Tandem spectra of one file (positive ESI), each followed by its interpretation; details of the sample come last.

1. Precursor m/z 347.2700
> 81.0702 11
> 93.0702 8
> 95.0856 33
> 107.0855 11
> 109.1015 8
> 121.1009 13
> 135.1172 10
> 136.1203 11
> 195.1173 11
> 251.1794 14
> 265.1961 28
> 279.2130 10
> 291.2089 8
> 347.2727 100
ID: Small ions: 121.1009 C9H13+, 95.0856 C7H11+, 81.0702 C6H9+. Ranked ion formulas (unconfirmed): C21H35N2O2+ (67% of fragment height). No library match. Retention 266 s.

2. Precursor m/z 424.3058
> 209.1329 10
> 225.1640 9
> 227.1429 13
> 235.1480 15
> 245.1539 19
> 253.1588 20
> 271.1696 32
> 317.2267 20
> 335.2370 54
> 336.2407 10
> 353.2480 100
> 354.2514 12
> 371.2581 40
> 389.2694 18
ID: Mass differences fit H2O + NH3 to 389.2694. Tentatively 7-Ketodeoxycholic acid, CC(CCC(=O)O)C1CCC2C3C(=O)CC4CC(O)CCC4(C)C3CC(O)C12C (C24H38O5, [M+NH4]+). Confidence 0.67. Retention 273 s.
Possible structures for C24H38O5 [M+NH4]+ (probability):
- 7-Ketodeoxycholic acid, CC(CCC(=O)O)C1CCC2C3C(=O)CC4CC(O)CCC4(C)C3CC(O)C12C 0.67
- other 0.33

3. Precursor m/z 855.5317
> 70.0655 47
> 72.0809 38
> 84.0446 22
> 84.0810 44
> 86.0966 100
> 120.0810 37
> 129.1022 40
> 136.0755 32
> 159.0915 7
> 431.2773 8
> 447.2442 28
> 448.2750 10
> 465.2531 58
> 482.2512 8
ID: Small ions: 86.0966 C5H12N+, 84.0810 C5H10N+, 70.0655 C4H8N+. Commonly read as 86.0966 (leucine or isoleucine immonium), 84.0810 (lysine or pipecolate immonium), 70.0655 (proline immonium), though other structures fit. No confident formula. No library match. Retention 272 s.

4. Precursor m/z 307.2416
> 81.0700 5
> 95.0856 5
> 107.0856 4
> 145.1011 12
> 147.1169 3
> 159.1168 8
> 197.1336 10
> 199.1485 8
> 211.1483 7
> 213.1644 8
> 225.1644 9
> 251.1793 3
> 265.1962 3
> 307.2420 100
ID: Mass differences fit C4H8 to 251.1793. Ion formula probably C23H31+. This ion alone may not settle the call. Confidence 0.88. Retention 274 s.

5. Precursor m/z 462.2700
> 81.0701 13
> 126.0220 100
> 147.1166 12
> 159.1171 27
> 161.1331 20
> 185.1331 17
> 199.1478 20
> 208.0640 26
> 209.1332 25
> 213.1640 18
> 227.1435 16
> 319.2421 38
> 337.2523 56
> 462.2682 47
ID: Ion formula probably C26H40NO4S+. Confidence 0.64. Retention 274 s.

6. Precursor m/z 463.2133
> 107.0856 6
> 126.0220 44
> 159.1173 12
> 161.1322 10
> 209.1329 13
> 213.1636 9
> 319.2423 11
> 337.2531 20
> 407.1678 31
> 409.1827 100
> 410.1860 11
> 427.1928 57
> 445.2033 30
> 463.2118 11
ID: Mass differences fit H2O to 445.2033, 2 H2O to 427.1928, 3 H2O to 409.1827. Small ions: 161.1322 C12H17+, 159.1173 C12H15+, 107.0856 C8H11+. No confident formula. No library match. Retention 296 s.

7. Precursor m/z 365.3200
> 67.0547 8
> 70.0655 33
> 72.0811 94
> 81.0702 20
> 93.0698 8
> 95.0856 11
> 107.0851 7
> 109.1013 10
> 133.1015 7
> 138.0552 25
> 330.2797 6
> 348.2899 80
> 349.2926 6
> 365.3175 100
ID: Small ions: 138.0552 C7H8NO2+, 72.0811 C4H10N+, 70.0655 C4H8N+. Commonly read as 70.0655 (proline immonium), though other structures fit. No confident formula. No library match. Retention 275 s.

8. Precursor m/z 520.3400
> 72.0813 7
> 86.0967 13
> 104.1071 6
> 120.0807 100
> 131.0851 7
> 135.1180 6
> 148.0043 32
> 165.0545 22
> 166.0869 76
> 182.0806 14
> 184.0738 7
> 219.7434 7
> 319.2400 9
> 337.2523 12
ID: Ion formula probably C26H51NO7P+. The call may need more than this one scan. Confidence 0.61. Retention 287 s.

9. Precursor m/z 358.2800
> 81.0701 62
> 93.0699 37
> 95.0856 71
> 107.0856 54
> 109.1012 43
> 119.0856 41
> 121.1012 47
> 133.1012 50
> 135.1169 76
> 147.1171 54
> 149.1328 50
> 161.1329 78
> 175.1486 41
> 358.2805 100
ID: Small ions: 135.1169 C10H15+, 95.0856 C7H11+, 81.0701 C6H9+. No confident formula. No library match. Retention 300 s.

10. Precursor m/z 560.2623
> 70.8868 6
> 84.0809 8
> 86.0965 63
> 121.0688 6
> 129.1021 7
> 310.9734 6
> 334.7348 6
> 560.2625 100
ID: Small ions: 129.1021 C6H13N2O+, 86.0965 C5H12N+, 84.0809 C5H10N+. Commonly read as 86.0965 (leucine or isoleucine immonium), though other structures fit. No confident formula. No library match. Retention 275 s.

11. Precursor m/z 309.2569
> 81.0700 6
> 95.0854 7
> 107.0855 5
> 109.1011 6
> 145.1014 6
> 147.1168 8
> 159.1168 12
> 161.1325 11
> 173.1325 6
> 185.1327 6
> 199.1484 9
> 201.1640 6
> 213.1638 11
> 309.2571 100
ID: Ion formula probably C23H33+. A better scan would help confirm this. Confidence 0.67. Retention 270 s.

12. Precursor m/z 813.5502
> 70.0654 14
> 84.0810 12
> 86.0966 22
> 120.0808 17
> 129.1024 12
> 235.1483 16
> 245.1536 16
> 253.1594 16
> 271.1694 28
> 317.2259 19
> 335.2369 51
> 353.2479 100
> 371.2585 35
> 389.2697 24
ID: Small ions: 120.0808 C8H10N+, 86.0966 C5H12N+, 70.0654 C4H8N+. Commonly read as 120.0808 (phenylalanine immonium), 86.0966 (leucine or isoleucine immonium), though other structures fit. No confident formula. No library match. Retention 273 s.

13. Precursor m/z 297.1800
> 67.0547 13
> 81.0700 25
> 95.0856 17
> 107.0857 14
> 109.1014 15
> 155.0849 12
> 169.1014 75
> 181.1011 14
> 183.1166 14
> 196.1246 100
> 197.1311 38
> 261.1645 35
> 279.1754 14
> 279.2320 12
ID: Small ions: 109.1014 C8H13+, 95.0856 C7H11+, 81.0700 C6H9+. No confident formula. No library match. Retention 274 s.

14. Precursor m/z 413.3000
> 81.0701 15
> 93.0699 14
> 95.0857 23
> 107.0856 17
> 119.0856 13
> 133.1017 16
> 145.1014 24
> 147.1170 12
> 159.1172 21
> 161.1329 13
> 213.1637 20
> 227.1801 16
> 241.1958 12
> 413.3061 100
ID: Small ions: 159.1172 C12H15+, 145.1014 C11H13+, 95.0857 C7H11+. Ranked ion formulas (unconfirmed): C22H41N2O5+ (91% of fragment height). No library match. Retention 299 s.

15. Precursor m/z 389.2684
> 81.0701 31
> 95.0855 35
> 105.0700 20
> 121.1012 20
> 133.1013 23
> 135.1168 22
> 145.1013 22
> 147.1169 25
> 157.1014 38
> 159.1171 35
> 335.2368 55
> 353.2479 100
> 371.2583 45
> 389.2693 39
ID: Mass differences fit H2O to 371.2583, 2 H2O to 353.2479, 3 H2O to 335.2368. Likely CC(CCC(=O)O)C1CCC2C3C(O)C(O)C4CC(O)CCC4(C)C3CC(O)C12C or a close isomer (C24H40O6, [M+H-2H2O]+). Likely class: Steroids and steroid derivatives. Confidence 0.81. Retention 288 s.
Possible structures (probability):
- 3beta,7alpha,12alpha-Trihydroxychol-5-en-24-oic Acid, CC(CCC(=O)O)C1CCC2C3C(O)C=C4CC(O)CCC4(C)C3CC(O)C12C as [M+H-H2O]+ 0.11
- CC(CCC(=O)O)C1CCC2C3C(O)C(O)C4CC(O)CCC4(C)C3CC(O)C12C as [M+H-2H2O]+ 0.05
- CC(CCC(=O)O)C1CCC2C3C(=O)C(O)C4CC(O)CCC4(C)C3CCC12C as [M+H-H2O]+ 0.04
- other 0.80

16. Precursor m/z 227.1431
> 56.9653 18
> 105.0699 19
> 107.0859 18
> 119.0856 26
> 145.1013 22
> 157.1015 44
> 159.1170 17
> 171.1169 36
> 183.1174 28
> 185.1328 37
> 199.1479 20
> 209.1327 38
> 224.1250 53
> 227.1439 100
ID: Mass differences fit H2O to 209.1327, CO to 199.1479, C2H2O to 185.1328. Ion formula C16H19O+; adduct and structure open. Confidence 0.96. Retention 300 s.

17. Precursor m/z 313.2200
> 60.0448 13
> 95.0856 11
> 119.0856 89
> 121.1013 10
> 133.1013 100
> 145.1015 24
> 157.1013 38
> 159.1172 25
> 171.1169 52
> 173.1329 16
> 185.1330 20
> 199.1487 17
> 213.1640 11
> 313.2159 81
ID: Small ions: 121.1013 C9H13+, 95.0856 C7H11+, 60.0448 C2H6NO+. No confident formula. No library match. Retention 271 s.

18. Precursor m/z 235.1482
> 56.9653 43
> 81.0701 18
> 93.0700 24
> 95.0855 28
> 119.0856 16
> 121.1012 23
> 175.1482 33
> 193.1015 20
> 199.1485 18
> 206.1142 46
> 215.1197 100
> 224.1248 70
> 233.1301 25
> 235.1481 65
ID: Mass differences fit C3H6 to 193.1015. No confident formula. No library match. Retention 275 s.

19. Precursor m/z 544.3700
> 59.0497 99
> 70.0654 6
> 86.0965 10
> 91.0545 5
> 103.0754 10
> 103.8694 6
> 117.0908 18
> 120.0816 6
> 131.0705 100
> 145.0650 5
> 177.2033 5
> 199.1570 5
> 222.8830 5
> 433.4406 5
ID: Small ions: 131.0705 C6H11O3+, 117.0908 C6H13O2+, 59.0497 C3H7O+. Ranked ion formulas (unconfirmed): C25H54NO11+ (79% of fragment height). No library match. Retention 264 s.

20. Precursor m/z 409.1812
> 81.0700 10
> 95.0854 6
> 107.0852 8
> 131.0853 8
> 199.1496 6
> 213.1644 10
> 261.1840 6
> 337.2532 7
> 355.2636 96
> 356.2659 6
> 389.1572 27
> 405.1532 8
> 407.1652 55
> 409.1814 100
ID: Small ions: 131.0853 C10H11+, 107.0852 C8H11+, 81.0700 C6H9+. No confident formula. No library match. Retention 300 s.

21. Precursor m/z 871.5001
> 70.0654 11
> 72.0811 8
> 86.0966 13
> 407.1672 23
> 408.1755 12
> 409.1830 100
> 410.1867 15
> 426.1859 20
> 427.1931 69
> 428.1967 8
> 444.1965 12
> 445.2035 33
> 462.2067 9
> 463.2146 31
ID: Small ions: 86.0966 C5H12N+, 72.0811 C4H10N+, 70.0654 C4H8N+. No confident formula. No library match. Retention 292 s.

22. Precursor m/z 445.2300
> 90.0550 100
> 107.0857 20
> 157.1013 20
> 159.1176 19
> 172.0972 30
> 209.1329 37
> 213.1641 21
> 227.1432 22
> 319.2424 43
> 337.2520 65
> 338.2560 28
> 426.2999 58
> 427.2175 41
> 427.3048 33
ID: Small ions: 172.0972 C8H14NO3+, 157.1013 C12H13+, 90.0550 C3H8NO2+. No confident formula. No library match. Retention 273 s.

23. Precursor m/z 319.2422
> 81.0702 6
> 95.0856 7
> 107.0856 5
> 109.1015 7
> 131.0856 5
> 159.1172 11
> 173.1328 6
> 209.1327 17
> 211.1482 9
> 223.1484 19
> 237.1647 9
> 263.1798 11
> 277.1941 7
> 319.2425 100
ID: Mass differences fit C4H8 to 263.1798. Ion formula probably C24H31+. Confidence 0.77. Retention 266 s.

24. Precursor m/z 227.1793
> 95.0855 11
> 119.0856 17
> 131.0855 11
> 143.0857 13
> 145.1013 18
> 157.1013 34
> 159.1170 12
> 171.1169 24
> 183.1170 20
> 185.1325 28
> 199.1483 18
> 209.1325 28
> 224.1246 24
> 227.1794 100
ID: Mass differences fit C2H4 to 199.1483, C3H6 to 185.1325, C4H8 to 171.1169, C5H8 to 159.1170. Ion formula probably C17H23+. Confidence 0.65. Retention 296 s.

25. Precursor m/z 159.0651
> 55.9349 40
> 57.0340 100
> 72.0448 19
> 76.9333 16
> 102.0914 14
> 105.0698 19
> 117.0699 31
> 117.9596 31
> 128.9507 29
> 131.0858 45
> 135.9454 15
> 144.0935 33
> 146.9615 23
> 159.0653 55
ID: Likely formula C7H10O4 ([M+H]+, ion C7H11O4+). Retention 286 s.

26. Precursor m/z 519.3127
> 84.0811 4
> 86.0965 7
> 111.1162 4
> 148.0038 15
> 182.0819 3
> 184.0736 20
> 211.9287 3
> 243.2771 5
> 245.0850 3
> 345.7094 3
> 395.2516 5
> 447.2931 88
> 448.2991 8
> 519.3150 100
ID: Tentatively CCCCCCCOCCOCCOCCOCCOCCOCCOCCOCCC(=O)O (C24H48O10, [M+Na]+). Confidence 0.60. Retention 278 s.
Possible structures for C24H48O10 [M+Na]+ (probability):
- CCCCCCCOCCOCCOCCOCCOCCOCCOCCOCCC(=O)O 0.60
- other 0.40

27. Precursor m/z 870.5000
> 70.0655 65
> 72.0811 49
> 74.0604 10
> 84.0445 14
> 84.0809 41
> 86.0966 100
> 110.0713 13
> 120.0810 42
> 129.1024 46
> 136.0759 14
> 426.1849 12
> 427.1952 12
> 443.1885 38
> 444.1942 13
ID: Small ions: 86.0966 C5H12N+, 72.0811 C4H10N+, 70.0655 C4H8N+. Commonly read as 86.0966 (leucine or isoleucine immonium), 70.0655 (proline immonium), though other structures fit. No confident formula. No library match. Retention 272 s.

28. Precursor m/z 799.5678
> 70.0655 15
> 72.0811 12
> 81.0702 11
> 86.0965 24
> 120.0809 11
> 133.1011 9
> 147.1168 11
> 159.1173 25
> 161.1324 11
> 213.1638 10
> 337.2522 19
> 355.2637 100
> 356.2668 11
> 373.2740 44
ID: Small ions: 159.1173 C12H15+, 86.0965 C5H12N+, 70.0655 C4H8N+. Commonly read as 86.0965 (leucine or isoleucine immonium), though other structures fit. No confident formula. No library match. Retention 276 s.

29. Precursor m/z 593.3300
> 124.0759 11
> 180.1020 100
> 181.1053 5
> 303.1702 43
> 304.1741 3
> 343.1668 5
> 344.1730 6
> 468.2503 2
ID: Tentatively Urobilinogen, CCC1=C(C)C(Cc2[nH]c(Cc3[nH]c(CC4NC(=O)C(C)=C4CC)c(C)c3CCC(=O)O)c(CCC(=O)O)c2C)NC1=O (C33H44N4O6, [M+H]+). Likely class: Tetrapyrroles and derivatives. Confidence 0.70. Retention 299 s.
Possible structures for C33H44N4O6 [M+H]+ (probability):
- Urobilinogen, CCC1=C(C)C(Cc2[nH]c(Cc3[nH]c(CC4NC(=O)C(C)=C4CC)c(C)c3CCC(=O)O)c(CCC(=O)O)c2C)NC1=O 0.70
- CCC1=C(C)C(Cc2[nH]c(Cc3[nH]c(CC4NC(=O)C(CC)=C4C)c(C)c3CCC(=O)O)c(CCC(=O)O)c2C)NC1=O 0.06
- other 0.24

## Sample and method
Sample origin: Mus musculus
Acquired on: Q Exactive
Method: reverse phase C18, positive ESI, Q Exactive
Extract: methanol-water (1:1)
Material: jejunum
Data set: ABX 3D Mouse Plates 1-16
Tags: 3DMouse
